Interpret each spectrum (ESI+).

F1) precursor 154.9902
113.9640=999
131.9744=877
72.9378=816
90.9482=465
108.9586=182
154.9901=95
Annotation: Likely inorganic or metal-containing ion. RT = 735 s

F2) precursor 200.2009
200.2011=999 [C12H26NO+ precursor]
88.0763=178 [C4H10NO+]
117.9599=134
102.0919=107 [C5H12NO+ loss of C7H14]
135.9701=87
90.9772=60
74.0608=40 [C3H8NO+]
146.9617=37
76.9336=36
128.9515=30
71.0862=25 [C5H11+]
116.1073=21 [C6H14NO+ loss of C6H12]
95.0861=20 [C7H11+]
130.1229=17 [C7H16NO+ loss of C5H10]
Annotation: Likely formula C12H25NO ([M+H]+, ion C12H26NO+). This scan alone may not settle the call. RT = 736 s.
Possible structures for C12H25NO [M+H]+ (probability): Dodecanamide, CCCCCCCCCCCC(N)=O (0.30); something else (0.70)

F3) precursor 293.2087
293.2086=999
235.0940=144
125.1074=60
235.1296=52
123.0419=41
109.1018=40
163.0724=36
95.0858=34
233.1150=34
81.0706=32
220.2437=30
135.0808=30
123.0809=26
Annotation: The ion is C16H30NaO3+. Another ion of the same compound would help confirm this. RT = 737 s

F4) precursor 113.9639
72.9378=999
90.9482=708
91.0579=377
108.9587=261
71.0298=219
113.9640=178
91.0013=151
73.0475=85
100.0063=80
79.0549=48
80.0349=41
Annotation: Probably not a sample metabolite as such: iron adduct ion, FeC2H4NO+. RT = 738 s

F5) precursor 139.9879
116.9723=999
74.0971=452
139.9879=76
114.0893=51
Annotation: Likely inorganic or metal-containing ion. RT = 739 s

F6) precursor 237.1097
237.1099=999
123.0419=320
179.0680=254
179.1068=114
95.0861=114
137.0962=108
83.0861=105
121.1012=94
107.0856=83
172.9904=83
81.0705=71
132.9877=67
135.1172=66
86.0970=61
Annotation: Unknown. RT = 742 s

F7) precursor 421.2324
421.2325=999 [C18H39NaO7P+ precursor]
183.0418=217
146.9818=216 [C2H5NaO4P+]
321.1438=215 [C12H27NaO6P+]
155.0103=171
98.9846=128
221.0551=69 [C6H15NaO5P+]
203.0444=40 [C6H13NaO4P+]
86.0971=12
90.9773=12
141.0886=11 [C6H14NaO2+]
Annotation: Likely Tri(butoxyethyl)phosphate, CCCCOCCOP(=O)(OCCOCCCC)OCCOCCCC (C18H39O7P, [M+Na]+). RT = 742 s.
Possible structures for C18H39O7P [M+Na]+ (probability): Tri(butoxyethyl)phosphate, CCCCOCCOP(=O)(OCCOCCCC)OCCOCCCC (0.84); tris[2-(2-methylpropoxy)ethyl] phosphate, CC(C)COCCOP(=O)(OCCOCC(C)C)OCCOCC(C)C (0.03); something else (0.13)

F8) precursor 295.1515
295.1517=999 [C14H24NaO5+ precursor]
90.9772=638
237.1103=434 [C11H18NaO4+ loss of C3H6O]
123.0418=281 [C5H8NaO2+]
158.9641=245
179.0680=165 [C8H12NaO3+]
195.0995=128 [C9H16NaO3+]
235.1310=115 [C12H20NaO3+ loss of C2H4O2]
95.0859=88 [C7H11+]
181.0831=83
221.1152=79 [C11H18NaO3+ loss of C3H6O2]
109.1016=78 [C8H13+]
226.9511=65
250.1627=65
Annotation: Best ion formula, uncertain: C14H24NaO5+. RT = 744 s

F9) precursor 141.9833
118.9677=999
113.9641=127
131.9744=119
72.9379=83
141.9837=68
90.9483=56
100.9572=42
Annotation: Likely inorganic or metal-containing ion. RT = 746 s

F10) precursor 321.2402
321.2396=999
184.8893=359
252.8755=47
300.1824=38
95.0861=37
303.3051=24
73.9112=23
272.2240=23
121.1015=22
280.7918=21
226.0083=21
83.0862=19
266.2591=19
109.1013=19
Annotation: The ion is C18H34NaO3+. Another ion of the same compound would help confirm this. RT = 748 s

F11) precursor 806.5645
146.9819=999 [C2H5NaO4P+]
86.0971=687 [C5H12N+]
623.4993=576
184.0733=556
747.4938=351 [C41H73NaO8P+ loss of C3H9N]
806.5646=327 [C44H82NNaO8P+ precursor]
81.0705=187 [C6H9+]
95.0862=166 [C7H11+]
71.0735=96
125.0003=77
93.0704=70 [C7H9+]
601.5144=62
79.0549=59 [C6H7+]
109.1016=58 [C8H13+]
Annotation: Likely formula C44H82NO8P ([M+Na]+, ion C44H82NNaO8P+). RT = 749 s

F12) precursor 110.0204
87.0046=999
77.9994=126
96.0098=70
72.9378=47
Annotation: Probably not a sample metabolite as such: magnesium adduct ion, MgC2H4N3O+. This scan alone may not settle the call. RT = 750 s

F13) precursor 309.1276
309.1282=999 [C15H21N2O3S+ precursor]
128.0531=847 [C6H10NS+]
174.0585=809 [C7H12NO2S+ (*CC1NC(C(=O)O)C(C)(C)S1)]
100.0398=210 [C4H6NO2+]
91.0547=190 [C7H7+ benzyl/tropylium]
263.1209=175
90.9772=172
177.1023=130 [C10H13N2O+]
136.0760=125 [C8H10NO+ (*NC(=O)Cc1ccccc1)]
146.0634=125 [C6H12NOS+]
251.1260=76
251.0896=57
179.0683=56
87.0268=53 [C4H7S+]
Annotation: Likely benzylpenilloic acid, CC1(C)SC(CNC(=O)Cc2ccccc2)NC1C(=O)O (C15H20N2O3S, [M+H]+). RT = 752 s.
Possible structures for C15H20N2O3S [M+H]+ (probability): benzylpenilloic acid, CC1(C)SC(CNC(=O)Cc2ccccc2)NC1C(=O)O (0.76); something else (0.24)

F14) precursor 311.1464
175.0344=999
311.1462=578 [C14H24NaO6+ precursor]
123.0419=259 [C5H8NaO2+]
237.1099=257 [C11H18NaO4+ loss of C3H6O2]
83.0861=233 [C6H11+]
97.1018=216 [C7H13+]
294.2869=172
95.0862=162 [C7H11+]
276.2780=147
81.0707=140 [C6H9+]
181.0839=115 [C8H14NaO3+]
98.1051=94
109.1017=92 [C8H13+]
84.0895=85
Annotation: Best ion formula, uncertain: C14H24NaO6+. This scan alone may not settle the call. RT = 752 s

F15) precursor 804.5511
146.9819=999 [C2H5NaO4P+]
86.0970=691 [C5H12N+]
621.4863=612
745.4778=355
804.5513=338 [C44H80NNaO8P+ precursor]
184.0732=292
81.0705=254 [C6H9+]
95.0860=176 [C7H11+]
109.1016=96 [C8H13+]
71.0737=86
599.5020=80 [C37H68NaO4+]
93.0708=71 [C7H9+]
79.0551=67 [C6H7+]
107.0866=57 [C8H11+]
Annotation: A weak lead: PC 36:4, C44H80NO8P, [M+Na]+. RT = 753 s

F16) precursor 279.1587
149.0235=999 [C8H5O3+]
219.0571=402
Annotation: [M+H]+ of C16H22O4; probably Dibutyl phthalate, CCCCOC(=O)c1ccccc1C(=O)OCCCC or a near isomer. RT = 754 s.
Possible structures for C16H22O4 [M+H]+ (probability): Dibutyl phthalate, CCCCOC(=O)c1ccccc1C(=O)OCCCC (0.80); Diisobutyl phthalate, CC(C)COC(=O)c1ccccc1C(=O)OCC(C)C (0.06); something else (0.14)

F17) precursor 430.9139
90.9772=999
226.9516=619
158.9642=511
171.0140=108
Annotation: Probably not a sample metabolite as such: salt cluster ion, C6H6O12Na7+. RT = 755 s

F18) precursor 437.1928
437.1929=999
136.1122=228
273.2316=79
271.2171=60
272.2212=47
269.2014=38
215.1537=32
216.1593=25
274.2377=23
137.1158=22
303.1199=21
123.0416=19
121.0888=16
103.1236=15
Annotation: Best ion formula, uncertain: C24H30NaO6+. This scan alone may not settle the call. RT = 756 s

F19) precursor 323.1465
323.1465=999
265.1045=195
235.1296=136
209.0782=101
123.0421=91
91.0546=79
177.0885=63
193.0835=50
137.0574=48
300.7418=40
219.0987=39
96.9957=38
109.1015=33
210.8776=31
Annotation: Best ion formula, uncertain: C15H24NaO6+. RT = 756 s

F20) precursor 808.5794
184.0735=999
146.9819=866 [C2H5NaO4P+]
86.0970=749 [C5H12N+]
625.5144=424
749.5067=365
808.5807=311 [C44H84NNaO8P+ precursor]
125.0002=135
95.0861=114 [C7H11+]
81.0705=114 [C6H9+]
603.5322=73
83.0862=72 [C6H11+]
93.0704=68 [C7H9+]
71.0736=66
121.1010=52 [C9H13+]
Annotation: Best ion formula, uncertain: C44H84NNaO8P+. Likely class: Glycerophospholipids. RT = 758 s

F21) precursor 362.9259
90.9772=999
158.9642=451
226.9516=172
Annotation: Likely inorganic or metal-containing ion. RT = 759 s

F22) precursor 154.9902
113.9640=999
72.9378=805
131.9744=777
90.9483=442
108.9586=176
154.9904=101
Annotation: Likely inorganic or metal-containing ion. RT = 760 s

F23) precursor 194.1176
194.1177=999 [C11H16NO2+ precursor]
135.0442=784 [C8H7O2+ loss of C3H9N]
107.0496=108 [C7H7O+ loss of C4H9NO]
171.0141=43
Annotation: [M]+ of C11H16NO2; a weak lead is (4-carboxyphenyl)methyl-trimethylazanium, C[N+](C)(C)Cc1ccc(C(=O)O)cc1 or something close to it. RT = 761 s.
Possible structures for C11H16NO2 [M]+ (probability): (4-carboxyphenyl)methyl-trimethylazanium, C[N+](C)(C)Cc1ccc(C(=O)O)cc1 (0.49); (3-carboxyphenyl)methyl-trimethylazanium, C[N+](C)(C)Cc1cccc(C(=O)O)c1 (0.06); something else (0.45)

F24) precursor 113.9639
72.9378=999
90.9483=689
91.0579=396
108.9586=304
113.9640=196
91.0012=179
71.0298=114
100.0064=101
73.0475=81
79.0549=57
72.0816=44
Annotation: Probably not a sample metabolite as such: iron adduct ion, FeC2H4NO+. RT = 762 s

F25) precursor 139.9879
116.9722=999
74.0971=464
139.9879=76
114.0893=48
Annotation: Likely inorganic or metal-containing ion. This scan alone may not settle the call. RT = 763 s

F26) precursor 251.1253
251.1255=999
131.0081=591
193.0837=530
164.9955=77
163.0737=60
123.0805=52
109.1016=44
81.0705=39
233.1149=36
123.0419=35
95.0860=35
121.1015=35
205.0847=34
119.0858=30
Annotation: The ion is C12H20NaO4+. RT = 767 s

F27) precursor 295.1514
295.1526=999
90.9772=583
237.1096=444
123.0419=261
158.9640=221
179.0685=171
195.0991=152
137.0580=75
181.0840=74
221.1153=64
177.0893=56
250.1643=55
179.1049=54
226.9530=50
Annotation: Best ion formula, uncertain: C14H24NaO5+. RT = 768 s

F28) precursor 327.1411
327.1423=999 [C14H24NaO7+ precursor]
137.0574=914 [C6H10NaO2+]
197.0785=809 [C8H14NaO4+]
123.0421=745 [C5H8NaO2+]
175.0342=729
121.0628=593 [C6H10NaO+]
307.1937=389
253.1052=341 [C11H18NaO5+ loss of C3H6O2]
90.9772=286
125.0209=253 [C4H6NaO3+]
181.0846=209 [C8H14NaO3+]
179.0686=209 [C8H12NaO3+]
191.0292=198
95.0862=192 [C7H11+]
Annotation: Likely formula C14H24O7 ([M+Na]+, ion C14H24NaO7+). RT = 768 s

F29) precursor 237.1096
237.1098=999 [C11H18NaO4+ precursor]
123.0416=218 [C5H8NaO2+]
179.0678=187 [C8H12NaO3+ loss of C3H6O]
121.1013=98 [C9H13+]
83.0862=86 [C6H11+]
179.1069=85 [C11H15O2+ loss of H3NaO2]
137.0961=81 [C9H13O+]
219.2108=75
95.0861=68 [C7H11+]
132.9870=66
93.0705=55 [C7H9+]
109.1016=46 [C8H13+]
107.0858=46 [C8H11+]
97.1018=39 [C7H13+]
Annotation: Likely formula C11H18O4 ([M+Na]+, ion C11H18NaO4+). This scan alone may not settle the call. RT = 769 s

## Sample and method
Acquired on: Q Exactive
Study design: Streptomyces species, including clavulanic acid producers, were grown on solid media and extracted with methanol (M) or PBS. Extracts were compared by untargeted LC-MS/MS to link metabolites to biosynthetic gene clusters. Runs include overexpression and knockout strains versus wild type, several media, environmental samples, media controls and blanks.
Sample metadata: run type: blank
Data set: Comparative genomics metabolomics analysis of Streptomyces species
